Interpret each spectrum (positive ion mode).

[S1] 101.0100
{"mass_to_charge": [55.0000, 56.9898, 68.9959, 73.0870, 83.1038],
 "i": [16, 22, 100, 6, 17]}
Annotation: Likely inorganic or metal-containing ion. A better scan would help confirm this. Eluted at 91 s.

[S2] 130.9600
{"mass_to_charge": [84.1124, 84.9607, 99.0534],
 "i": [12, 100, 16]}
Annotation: Likely inorganic or metal-containing ion. A better scan would help confirm this. Eluted at 99 s.

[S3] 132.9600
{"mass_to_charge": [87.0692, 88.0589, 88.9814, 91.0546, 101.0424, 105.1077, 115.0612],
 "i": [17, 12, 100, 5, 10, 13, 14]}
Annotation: Likely inorganic or metal-containing ion. A better scan would help confirm this. Eluted at 83 s.

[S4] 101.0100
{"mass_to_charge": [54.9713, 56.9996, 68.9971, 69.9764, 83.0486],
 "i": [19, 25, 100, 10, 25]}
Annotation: Likely inorganic or metal-containing ion. A better scan would help confirm this. Eluted at 97 s.

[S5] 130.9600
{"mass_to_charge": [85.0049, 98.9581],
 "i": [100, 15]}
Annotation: Likely inorganic or metal-containing ion. A better scan would help confirm this. Eluted at 97 s.

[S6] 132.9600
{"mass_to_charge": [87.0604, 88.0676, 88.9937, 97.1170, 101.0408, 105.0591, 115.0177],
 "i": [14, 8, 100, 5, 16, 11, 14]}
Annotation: Likely inorganic or metal-containing ion. A better scan would help confirm this. Eluted at 84 s.

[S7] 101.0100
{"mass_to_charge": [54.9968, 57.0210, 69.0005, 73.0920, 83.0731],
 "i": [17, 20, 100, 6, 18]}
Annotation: Likely inorganic or metal-containing ion. A better scan would help confirm this. Eluted at 89 s.

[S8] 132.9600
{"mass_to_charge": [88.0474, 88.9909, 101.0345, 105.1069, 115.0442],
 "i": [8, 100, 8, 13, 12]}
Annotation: Likely inorganic or metal-containing ion. A better scan would help confirm this. Eluted at 81 s.

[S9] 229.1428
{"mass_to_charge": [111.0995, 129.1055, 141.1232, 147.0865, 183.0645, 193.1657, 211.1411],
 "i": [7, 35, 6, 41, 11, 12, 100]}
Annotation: Tentative composition C12H21O4+. A better scan would help confirm this. Much of the strong signal is not assigned to this ion. Eluted at 85 s.

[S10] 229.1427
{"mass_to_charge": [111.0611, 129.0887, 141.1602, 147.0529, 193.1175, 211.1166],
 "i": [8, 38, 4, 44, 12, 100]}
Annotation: The ion is C12H21O4+. A better scan would help confirm this. Much of the strong signal is not assigned to this ion. Eluted at 83 s.

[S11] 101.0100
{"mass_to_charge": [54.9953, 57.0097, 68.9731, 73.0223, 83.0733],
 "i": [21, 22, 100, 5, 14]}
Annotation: Likely inorganic or metal-containing ion. A better scan would help confirm this. Eluted at 91 s.

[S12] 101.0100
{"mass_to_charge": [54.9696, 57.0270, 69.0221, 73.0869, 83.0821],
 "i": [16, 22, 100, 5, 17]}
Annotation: Likely inorganic or metal-containing ion. A better scan would help confirm this. Eluted at 90 s.

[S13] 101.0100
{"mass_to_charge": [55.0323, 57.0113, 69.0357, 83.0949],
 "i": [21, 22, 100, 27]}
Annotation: Likely inorganic or metal-containing ion. A better scan would help confirm this. Eluted at 88 s.

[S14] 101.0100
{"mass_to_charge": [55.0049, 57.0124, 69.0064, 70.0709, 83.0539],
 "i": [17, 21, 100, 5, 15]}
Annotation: Likely inorganic or metal-containing ion. A better scan would help confirm this. Eluted at 96 s.

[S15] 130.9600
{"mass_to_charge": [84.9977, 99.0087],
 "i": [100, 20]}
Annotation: Likely inorganic or metal-containing ion. A better scan would help confirm this. Eluted at 98 s.

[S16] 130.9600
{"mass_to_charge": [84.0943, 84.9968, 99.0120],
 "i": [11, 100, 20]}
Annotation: Likely inorganic or metal-containing ion. A better scan would help confirm this. Eluted at 94 s.

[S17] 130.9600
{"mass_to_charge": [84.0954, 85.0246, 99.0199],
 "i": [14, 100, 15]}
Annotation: Likely inorganic or metal-containing ion. A better scan would help confirm this. Eluted at 96 s.

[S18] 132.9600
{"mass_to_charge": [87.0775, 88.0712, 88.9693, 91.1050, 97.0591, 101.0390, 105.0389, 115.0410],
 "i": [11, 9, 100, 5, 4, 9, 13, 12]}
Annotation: Likely inorganic or metal-containing ion. A better scan would help confirm this. Eluted at 82 s.

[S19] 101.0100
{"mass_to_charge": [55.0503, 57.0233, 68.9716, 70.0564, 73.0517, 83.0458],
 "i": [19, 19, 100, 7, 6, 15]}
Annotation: Likely inorganic or metal-containing ion. A better scan would help confirm this. Eluted at 93 s.

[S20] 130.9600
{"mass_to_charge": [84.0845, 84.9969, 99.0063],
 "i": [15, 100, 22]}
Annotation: Likely inorganic or metal-containing ion. A better scan would help confirm this. Eluted at 93 s.

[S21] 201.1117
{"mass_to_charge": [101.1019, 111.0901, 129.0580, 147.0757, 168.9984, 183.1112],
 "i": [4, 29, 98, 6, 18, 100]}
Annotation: Tentative composition C10H17O4+. A better scan would help confirm this. Much of the strong signal is not assigned to this ion. Eluted at 81 s.

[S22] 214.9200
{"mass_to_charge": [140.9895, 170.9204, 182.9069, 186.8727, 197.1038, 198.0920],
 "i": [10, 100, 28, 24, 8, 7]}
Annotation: Likely inorganic or metal-containing ion. A better scan would help confirm this. Eluted at 95 s.

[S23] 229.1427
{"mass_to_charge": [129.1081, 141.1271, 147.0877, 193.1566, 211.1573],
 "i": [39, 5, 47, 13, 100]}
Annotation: Tentative composition C12H21O4+. A better scan would help confirm this. Much of the strong signal is not assigned to this ion. Eluted at 84 s.

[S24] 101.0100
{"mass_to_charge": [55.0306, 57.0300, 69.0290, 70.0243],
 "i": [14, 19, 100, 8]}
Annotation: Likely inorganic or metal-containing ion. A better scan would help confirm this. Eluted at 98 s.

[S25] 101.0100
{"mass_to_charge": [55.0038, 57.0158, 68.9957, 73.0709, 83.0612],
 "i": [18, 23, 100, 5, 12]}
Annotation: Likely inorganic or metal-containing ion. A better scan would help confirm this. Eluted at 92 s.

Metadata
Organism or sample type: Homo sapiens
Acquired on: LTQ Orbitrap Velos (Thermo Scientific)
Study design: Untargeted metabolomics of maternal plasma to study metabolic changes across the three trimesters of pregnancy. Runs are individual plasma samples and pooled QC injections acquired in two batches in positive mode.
Material: maternal plasma
Dataset: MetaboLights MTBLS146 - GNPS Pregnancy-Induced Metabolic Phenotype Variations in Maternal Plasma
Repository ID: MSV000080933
